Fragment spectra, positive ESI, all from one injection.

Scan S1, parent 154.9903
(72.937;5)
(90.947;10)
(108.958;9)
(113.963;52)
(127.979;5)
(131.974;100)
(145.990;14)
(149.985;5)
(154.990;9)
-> Reads as inorganic or metal-containing ion. (p = 0.80). tR 5.8 min.

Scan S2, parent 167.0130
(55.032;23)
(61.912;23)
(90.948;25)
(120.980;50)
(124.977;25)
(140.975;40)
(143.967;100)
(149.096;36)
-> Reads as inorganic or metal-containing ion. (p = 0.80). tR 5.8 min.

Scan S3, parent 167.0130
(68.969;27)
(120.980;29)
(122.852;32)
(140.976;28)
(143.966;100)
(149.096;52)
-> Reads as inorganic or metal-containing ion. (p = 0.80). tR 5.8 min.

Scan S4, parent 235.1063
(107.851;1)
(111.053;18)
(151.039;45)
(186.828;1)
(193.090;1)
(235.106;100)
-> Tentative composition C12H15N2O3+. This scan alone may not settle the call. (p = 0.55). tR 5.8 min.
Peak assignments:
- 151.039 = C8H7O3+
- 235.106 = C12H15N2O3+ precursor

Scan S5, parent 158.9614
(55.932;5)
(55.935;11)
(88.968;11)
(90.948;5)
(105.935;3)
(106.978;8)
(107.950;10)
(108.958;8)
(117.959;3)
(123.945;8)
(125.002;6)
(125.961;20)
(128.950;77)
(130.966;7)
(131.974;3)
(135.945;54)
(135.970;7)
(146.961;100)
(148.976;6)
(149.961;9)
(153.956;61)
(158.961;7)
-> Reads as inorganic or metal-containing ion. (p = 0.80). tR 5.9 min.

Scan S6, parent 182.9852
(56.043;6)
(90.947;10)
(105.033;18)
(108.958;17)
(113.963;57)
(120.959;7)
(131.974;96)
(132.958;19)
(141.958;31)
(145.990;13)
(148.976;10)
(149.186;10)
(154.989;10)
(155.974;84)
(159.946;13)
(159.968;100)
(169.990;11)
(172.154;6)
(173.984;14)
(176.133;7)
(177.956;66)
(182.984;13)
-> Reads as inorganic or metal-containing ion. (p = 0.80). tR 5.9 min.

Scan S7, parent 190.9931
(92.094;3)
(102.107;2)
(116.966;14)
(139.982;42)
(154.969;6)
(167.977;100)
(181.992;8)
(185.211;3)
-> Reads as inorganic or metal-containing ion. (p = 0.80). tR 5.9 min.

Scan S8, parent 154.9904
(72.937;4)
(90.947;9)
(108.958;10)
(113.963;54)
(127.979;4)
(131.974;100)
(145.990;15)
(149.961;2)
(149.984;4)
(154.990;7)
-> Reads as inorganic or metal-containing ion. (p = 0.80). tR 6.0 min.

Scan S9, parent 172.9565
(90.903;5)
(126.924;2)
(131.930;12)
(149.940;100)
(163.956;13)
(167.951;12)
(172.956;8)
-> Reads as inorganic or metal-containing ion. (p = 0.80). tR 6.0 min.

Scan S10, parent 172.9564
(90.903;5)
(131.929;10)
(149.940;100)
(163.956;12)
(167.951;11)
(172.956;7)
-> Reads as inorganic or metal-containing ion. (p = 0.80). tR 6.0 min.

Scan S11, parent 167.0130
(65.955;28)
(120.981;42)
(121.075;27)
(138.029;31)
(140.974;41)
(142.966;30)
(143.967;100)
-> Reads as inorganic or metal-containing ion. (p = 0.80). tR 6.0 min.

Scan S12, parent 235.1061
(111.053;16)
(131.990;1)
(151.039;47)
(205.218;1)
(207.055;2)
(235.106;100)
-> Tentative composition C12H15N2O3+. This scan alone may not settle the call. (p = 0.73). tR 6.1 min.
Peak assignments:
- 151.039 = C8H7O3+
- 235.106 = C12H15N2O3+ precursor

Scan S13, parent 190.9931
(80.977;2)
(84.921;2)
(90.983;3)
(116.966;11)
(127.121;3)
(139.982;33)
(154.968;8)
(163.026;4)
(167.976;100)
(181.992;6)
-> Reads as inorganic or metal-containing ion. (p = 0.80). tR 6.1 min.

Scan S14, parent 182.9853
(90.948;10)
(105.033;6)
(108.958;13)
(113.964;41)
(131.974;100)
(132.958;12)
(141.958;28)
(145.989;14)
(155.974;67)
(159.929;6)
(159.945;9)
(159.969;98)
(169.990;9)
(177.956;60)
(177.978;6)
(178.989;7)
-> Reads as inorganic or metal-containing ion. (p = 0.80). tR 6.1 min.

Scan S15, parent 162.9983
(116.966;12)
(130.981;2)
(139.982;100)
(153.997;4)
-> Reads as inorganic or metal-containing ion. (p = 0.80). tR 6.1 min.

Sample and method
Mass spectrometer: LTQ Orbitrap Elite
Run type: pooled QC
Data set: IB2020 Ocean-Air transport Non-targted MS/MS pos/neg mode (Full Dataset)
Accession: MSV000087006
